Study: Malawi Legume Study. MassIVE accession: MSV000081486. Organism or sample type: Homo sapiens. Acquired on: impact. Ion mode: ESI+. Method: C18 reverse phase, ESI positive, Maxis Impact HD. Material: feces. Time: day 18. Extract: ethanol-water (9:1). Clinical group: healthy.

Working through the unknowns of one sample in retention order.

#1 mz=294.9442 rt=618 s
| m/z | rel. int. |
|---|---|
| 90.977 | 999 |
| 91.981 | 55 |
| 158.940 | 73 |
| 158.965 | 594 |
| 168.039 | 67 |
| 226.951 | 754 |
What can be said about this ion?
Reads as inorganic or metal-containing ion.

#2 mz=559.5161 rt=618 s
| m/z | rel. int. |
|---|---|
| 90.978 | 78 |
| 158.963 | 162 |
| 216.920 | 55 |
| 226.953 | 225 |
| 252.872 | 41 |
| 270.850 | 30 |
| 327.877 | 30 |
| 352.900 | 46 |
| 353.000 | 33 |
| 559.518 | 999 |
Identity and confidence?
Ion formula probably C34H68N2NaO2+. Another ion of the same compound would help confirm this.

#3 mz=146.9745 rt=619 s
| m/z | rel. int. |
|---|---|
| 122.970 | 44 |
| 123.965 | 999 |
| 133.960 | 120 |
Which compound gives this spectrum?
Reads as inorganic or metal-containing ion.

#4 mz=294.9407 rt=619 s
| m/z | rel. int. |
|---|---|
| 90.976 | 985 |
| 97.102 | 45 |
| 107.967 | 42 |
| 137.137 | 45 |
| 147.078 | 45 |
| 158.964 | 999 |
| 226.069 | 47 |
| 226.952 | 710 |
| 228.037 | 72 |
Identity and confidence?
Likely salt cluster ion: C4O4F6Na3+.

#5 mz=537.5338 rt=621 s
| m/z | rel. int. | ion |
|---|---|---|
| 200.949 | 173 |  |
| 230.993 | 75 |  |
| 281.301 | 217 |  |
| 282.226 | 116 |  |
| 282.281 | 999 | C18H36NO+ |
| 283.289 | 114 |  |
| 299.309 | 191 |  |
| 336.929 | 94 |  |
| 534.530 | 105 |  |
| 537.536 | 479 | C34H69N2O2+ (precursor) |
What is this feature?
Likely formula C34H68N2O2 ([M+H]+, ion C34H69N2O2+).
Possible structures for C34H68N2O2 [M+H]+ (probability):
- N-[2-(hexadecanoylamino)ethyl]hexadecanamide, CCCCCCCCCCCCCCCC(=O)NCCNC(=O)CCCCCCCCCCCCCCC: 39%
- 2-hexyl-N-[2-(2-hexyldecanoylamino)ethyl]decanamide, CCCCCCCCC(CCCCCC)C(=O)NCCNC(=O)C(CCCCCC)CCCCCCCC: 4%
- not listed: 57%

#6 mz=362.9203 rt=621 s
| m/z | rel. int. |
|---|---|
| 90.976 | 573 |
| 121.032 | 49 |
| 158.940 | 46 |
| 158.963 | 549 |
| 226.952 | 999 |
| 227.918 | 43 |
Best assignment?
Reads as inorganic or metal-containing ion.

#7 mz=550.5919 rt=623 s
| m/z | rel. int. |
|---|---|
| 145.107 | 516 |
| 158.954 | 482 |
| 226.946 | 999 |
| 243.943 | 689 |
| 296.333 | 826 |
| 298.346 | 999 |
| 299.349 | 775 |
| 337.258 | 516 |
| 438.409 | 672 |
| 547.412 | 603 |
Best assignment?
Ion formula probably C37H76NO+.

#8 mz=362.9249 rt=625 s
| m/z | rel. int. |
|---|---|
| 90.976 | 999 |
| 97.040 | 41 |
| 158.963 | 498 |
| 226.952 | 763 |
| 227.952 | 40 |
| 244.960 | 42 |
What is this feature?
Reads as inorganic or metal-containing ion.

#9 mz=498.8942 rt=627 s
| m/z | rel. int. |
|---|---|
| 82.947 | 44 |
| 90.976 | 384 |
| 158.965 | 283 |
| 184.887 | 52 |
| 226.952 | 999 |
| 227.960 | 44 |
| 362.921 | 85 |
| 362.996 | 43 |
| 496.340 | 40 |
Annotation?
Reads as inorganic or metal-containing ion.

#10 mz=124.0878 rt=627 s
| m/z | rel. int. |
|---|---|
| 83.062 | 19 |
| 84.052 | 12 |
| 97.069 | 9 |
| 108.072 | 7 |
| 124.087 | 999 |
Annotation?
Ion formula probably C6H10N3+. A better scan would help confirm this.

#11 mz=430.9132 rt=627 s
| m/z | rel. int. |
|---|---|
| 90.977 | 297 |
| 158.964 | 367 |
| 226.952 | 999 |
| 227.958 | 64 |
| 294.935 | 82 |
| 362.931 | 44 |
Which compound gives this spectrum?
Reads as inorganic or metal-containing ion.

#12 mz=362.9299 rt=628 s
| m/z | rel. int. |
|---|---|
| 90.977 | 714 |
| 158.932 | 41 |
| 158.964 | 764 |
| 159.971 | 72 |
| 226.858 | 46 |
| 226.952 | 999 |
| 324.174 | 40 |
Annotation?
Reads as inorganic or metal-containing ion.

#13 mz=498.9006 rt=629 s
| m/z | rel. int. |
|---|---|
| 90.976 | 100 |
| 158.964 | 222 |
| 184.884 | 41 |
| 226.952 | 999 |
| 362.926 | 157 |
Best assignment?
Reads as inorganic or metal-containing ion.

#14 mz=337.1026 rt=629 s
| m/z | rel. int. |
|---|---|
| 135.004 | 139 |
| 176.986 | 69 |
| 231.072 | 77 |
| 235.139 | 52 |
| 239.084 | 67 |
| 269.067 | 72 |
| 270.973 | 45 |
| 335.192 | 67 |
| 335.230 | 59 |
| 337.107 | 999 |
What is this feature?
Ion formula probably C18H18NaO5+. A better scan would help confirm this.

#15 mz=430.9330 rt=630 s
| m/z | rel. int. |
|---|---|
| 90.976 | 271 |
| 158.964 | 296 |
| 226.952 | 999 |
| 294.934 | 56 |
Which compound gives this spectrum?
Reads as inorganic or metal-containing ion.

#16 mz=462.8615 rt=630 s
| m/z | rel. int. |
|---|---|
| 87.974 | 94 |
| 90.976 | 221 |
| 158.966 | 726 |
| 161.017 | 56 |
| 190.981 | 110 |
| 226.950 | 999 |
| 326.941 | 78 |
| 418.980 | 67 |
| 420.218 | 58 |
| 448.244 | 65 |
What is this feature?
Reads as inorganic or metal-containing ion.
